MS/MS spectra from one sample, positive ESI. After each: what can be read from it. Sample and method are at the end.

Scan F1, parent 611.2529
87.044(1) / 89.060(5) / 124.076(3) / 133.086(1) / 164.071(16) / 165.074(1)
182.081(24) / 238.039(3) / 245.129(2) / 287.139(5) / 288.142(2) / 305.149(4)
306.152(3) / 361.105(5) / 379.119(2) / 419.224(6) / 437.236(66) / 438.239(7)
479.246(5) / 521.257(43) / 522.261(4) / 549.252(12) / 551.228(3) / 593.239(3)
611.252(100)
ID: Low-mass fragments fit 89.060 C4H9O2+. Ranked ion formulas (unconfirmed): C31H39N4O7S+ (94% of fragment height). RT 2.8 min.

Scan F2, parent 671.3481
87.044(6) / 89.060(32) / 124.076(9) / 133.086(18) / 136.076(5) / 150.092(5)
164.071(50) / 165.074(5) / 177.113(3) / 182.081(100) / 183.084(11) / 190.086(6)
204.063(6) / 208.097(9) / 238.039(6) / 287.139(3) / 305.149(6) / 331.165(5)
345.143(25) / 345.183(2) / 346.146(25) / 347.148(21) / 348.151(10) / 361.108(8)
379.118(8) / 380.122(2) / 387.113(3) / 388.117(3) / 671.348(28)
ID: Low-mass fragments fit 124.076 C7H10NO+, 89.060 C4H9O2+, 87.044 C4H7O2+. RT 2.8 min.

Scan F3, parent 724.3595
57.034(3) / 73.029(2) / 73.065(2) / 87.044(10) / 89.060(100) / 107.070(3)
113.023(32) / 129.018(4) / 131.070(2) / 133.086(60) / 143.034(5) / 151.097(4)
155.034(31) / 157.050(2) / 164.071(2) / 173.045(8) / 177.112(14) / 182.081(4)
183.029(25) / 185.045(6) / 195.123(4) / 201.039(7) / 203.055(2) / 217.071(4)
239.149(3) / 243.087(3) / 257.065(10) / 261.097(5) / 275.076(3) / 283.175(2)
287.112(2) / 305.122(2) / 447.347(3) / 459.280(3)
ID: Ranked ion formulas (unconfirmed): C29H58NO19+ (100% of fragment height); C33H60NO12P2+ (100% of fragment height). The first would be C29H54O19 as [M+NH4]+. If C29H58NO19+: peaks explained: 261.097 C11H17O7+, 257.065 C11H13O7+, 217.071 C9H13O6+, 201.039 C8H9O6+, 185.045 C8H9O5+, 183.029 C8H7O5+, 177.112 C8H17O4+, 173.045 C7H9O5+, 155.034 C7H7O4+, 143.034 C6H7O4+, 129.018 C5H5O4+, 113.023 C5H5O3+, 89.060 C4H9O2+, 87.044 C4H7O2+. RT 2.8 min.

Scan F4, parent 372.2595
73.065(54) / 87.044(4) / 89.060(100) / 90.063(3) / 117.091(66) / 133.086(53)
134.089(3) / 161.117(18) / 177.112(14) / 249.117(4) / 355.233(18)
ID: [M+NH4]+ of C16H34O8, probably CCOCCOCCOCCOCCOCCOCCOCCO. Likely class: Organooxygen compounds. RT 2.9 min.
Fragment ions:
- 73.065 C4H9O+ from *CCOCC
- 89.060 C4H9O2+
- 117.091 C6H13O2+ from *CCOCCOCC
- 161.117 C8H17O3+ from *CCOCCOCCOCC
- 177.112 C8H17O4+
- 355.233 C16H35O8+ (NH3 lost)
Possible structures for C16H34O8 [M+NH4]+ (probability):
- CCOCCOCCOCCOCCOCCOCCOCCO: 0.73
- none of these: 0.27

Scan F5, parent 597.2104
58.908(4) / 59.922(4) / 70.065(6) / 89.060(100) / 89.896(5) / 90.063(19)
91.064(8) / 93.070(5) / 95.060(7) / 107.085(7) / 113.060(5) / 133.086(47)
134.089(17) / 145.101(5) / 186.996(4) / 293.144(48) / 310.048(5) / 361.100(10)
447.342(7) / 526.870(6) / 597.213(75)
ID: Low-mass fragments fit 145.101 C11H13+, 107.085 C8H11+, 95.060 C5H7N2+, 93.070 C7H9+, 89.060 C4H9O2+, 70.065 C4H8N+. Ranked ion formulas (unconfirmed): C27H37N2O11S+ (67% of fragment height). RT 2.9 min.

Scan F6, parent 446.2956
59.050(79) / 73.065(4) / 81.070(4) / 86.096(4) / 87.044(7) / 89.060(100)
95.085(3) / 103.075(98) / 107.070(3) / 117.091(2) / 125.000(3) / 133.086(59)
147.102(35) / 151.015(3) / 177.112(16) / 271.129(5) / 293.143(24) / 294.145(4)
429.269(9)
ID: [M+NH4]+ of C19H40O10, probably nonaethylene glycol monomethyl ether, COCCOCCOCCOCCOCCOCCOCCOCCOCCO. Likely class: Organooxygen compounds. RT 2.9 min.
Fragment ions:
- 59.050 C3H7O+
- 73.065 C4H9O+
- 87.044 C4H7O2+
- 89.060 C4H9O2+
- 103.075 C5H11O2+ from *CCOCCOC
- 147.102 C7H15O3+ from *CCOCCOCCOC
- 177.112 C8H17O4+
- 429.269 C19H41O10+ (NH3 lost)
Possible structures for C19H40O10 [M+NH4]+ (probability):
- nonaethylene glycol monomethyl ether, COCCOCCOCCOCCOCCOCCOCCOCCOCCO: 0.74
- none of these: 0.26

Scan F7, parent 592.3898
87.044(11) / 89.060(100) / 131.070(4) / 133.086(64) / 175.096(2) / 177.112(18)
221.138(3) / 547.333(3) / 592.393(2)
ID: Ion C26H58NO13+, likely [M+NH4]+ of C26H54O13; structure open. Likely class: Organooxygen compounds. RT 3.0 min.
Fragment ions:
- 87.044 C4H7O2+
- 89.060 C4H9O2+
- 177.112 C8H17O4+
- 592.393 C26H58NO13+ precursor
Possible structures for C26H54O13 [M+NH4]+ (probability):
- CCOCCOCCOCCOCCOCCOCCOCCOCCOCCOCCOCCOCCO: 0.43
- OCCOCCOCCOCCOCCOCCCCOCCOCCOCCOCCOCCOCCO: 0.05
- none of these: 0.52

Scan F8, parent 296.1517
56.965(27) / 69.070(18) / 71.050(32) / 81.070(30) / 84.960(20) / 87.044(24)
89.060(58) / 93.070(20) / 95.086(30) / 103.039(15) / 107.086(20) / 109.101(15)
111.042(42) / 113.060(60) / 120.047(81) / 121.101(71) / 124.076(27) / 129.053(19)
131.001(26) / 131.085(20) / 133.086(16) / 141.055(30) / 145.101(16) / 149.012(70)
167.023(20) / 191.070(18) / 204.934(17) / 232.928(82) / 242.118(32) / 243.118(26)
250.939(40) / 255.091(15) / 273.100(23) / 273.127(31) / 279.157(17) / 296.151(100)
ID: Low-mass fragments fit 145.101 C11H13+, 131.085 C10H11+, 124.076 C7H10NO+, 109.101 C8H13+, 107.086 C8H11+, 103.039 C4H7O3+, 95.086 C7H11+, 93.070 C7H9+, 89.060 C4H9O2+, 87.044 C4H7O2+, 81.070 C6H9+, 71.050 C4H7O+, 69.070 C5H9+. RT 3.0 min.

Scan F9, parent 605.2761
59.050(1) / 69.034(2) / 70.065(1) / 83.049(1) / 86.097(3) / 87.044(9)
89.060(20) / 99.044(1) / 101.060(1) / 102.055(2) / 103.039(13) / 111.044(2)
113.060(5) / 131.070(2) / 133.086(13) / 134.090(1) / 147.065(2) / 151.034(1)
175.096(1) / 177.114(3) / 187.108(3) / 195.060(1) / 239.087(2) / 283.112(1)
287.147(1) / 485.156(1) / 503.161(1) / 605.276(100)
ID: Low-mass fragments fit 131.070 C6H11O3+, 113.060 C6H9O2+, 111.044 C6H7O2+, 103.039 C4H7O3+, 102.055 C4H8NO2+, 89.060 C4H9O2+, 87.044 C4H7O2+, 86.097 C5H12N+, 83.049 C5H7O+, 69.034 C4H5O+. Ranked ion formulas (unconfirmed): C23H45N2O16+ (92% of fragment height). RT 3.0 min.

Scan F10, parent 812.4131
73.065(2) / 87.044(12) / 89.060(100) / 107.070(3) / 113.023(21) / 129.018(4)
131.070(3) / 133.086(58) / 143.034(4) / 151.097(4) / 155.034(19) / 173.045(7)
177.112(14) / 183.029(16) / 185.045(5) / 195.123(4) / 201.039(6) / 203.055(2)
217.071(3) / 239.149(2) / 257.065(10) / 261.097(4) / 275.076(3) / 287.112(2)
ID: Low-mass fragments fit 113.023 C5H5O3+, 89.060 C4H9O2+, 87.044 C4H7O2+. RT 3.0 min.

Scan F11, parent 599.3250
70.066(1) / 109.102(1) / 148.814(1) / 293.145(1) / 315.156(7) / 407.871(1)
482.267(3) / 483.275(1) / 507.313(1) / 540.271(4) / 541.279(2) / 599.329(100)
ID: Ion formula probably C25H52NaO14+. Another ion of the same compound would help confirm this. RT 3.0 min.

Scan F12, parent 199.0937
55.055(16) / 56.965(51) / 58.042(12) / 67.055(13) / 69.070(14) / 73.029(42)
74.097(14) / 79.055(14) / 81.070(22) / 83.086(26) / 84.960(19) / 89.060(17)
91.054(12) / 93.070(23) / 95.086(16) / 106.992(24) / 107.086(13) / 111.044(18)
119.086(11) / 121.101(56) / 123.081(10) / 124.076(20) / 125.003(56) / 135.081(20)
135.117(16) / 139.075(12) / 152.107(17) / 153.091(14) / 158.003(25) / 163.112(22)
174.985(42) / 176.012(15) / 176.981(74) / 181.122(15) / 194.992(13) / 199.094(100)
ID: Ion formula probably C8H16NaO4+. A better scan would help confirm this. Some main peaks are unassigned, so the spectrum may be mixed. RT 3.0 min.

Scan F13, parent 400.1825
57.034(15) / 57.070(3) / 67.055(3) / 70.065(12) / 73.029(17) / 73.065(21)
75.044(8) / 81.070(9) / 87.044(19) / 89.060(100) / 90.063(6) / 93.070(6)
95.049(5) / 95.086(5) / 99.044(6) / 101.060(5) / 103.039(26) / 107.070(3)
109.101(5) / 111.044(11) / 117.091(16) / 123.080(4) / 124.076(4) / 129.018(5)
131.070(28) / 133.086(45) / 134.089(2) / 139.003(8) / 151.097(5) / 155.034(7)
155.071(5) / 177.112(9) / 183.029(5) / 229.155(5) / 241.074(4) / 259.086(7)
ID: Low-mass fragments fit 131.070 C6H11O3+, 117.091 C6H13O2+, 111.044 C6H7O2+, 103.039 C4H7O3+, 99.044 C5H7O2+, 95.049 C6H7O+, 93.070 C7H9+, 89.060 C4H9O2+, 87.044 C4H7O2+, 81.070 C6H9+, 75.044 C3H7O2+, 73.065 C4H9O+, 73.029 C3H5O2+, 70.065 C4H8N+, 57.034 C3H5O+. Ranked ion formulas (unconfirmed): C15H30NO11+ (94% of fragment height). RT 3.0 min.

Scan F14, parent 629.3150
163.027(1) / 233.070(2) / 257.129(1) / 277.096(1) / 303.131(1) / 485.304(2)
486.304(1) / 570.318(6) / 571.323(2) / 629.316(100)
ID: Ion formula probably C26H52NaO15+. What was isolated is the M+2 isotope of that ion. RT 3.1 min.

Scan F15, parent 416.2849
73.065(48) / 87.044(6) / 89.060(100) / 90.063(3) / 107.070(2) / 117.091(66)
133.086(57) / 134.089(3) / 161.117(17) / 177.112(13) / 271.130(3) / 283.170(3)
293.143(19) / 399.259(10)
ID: [M+NH4]+ of C18H38O9, probably 3,6,9,12,15,18,21,24-octaoxahexacosan-1-ol, CCOCCOCCOCCOCCOCCOCCOCCOCCO. Likely class: Organooxygen compounds. RT 3.1 min.
Fragment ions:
- 73.065 C4H9O+ from *CCOCC
- 87.044 C4H7O2+
- 89.060 C4H9O2+
- 117.091 C6H13O2+ from *CCOCCOCC
- 161.117 C8H17O3+ from *CCOCCOCCOCC
- 177.112 C8H17O4+
- 399.259 C18H39O9+ (NH3 lost)
Possible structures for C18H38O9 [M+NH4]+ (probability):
- 3,6,9,12,15,18,21,24-octaoxahexacosan-1-ol, CCOCCOCCOCCOCCOCCOCCOCCOCCO: 0.73
- none of these: 0.27

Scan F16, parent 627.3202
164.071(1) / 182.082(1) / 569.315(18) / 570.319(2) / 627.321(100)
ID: Ion formula probably C26H52NaO15+. A better scan would help confirm this. RT 3.1 min.

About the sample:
Sample origin: Homo sapiens
Instrument: Q Exactive
Study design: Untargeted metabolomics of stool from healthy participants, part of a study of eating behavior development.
Run details: material: stool; clinical group: healthy; extract: ethanol-water (9:1); method: C18 RP-UHPLC, Q Exactive, positive mode
Title: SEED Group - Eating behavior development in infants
Keywords: Metabolomics
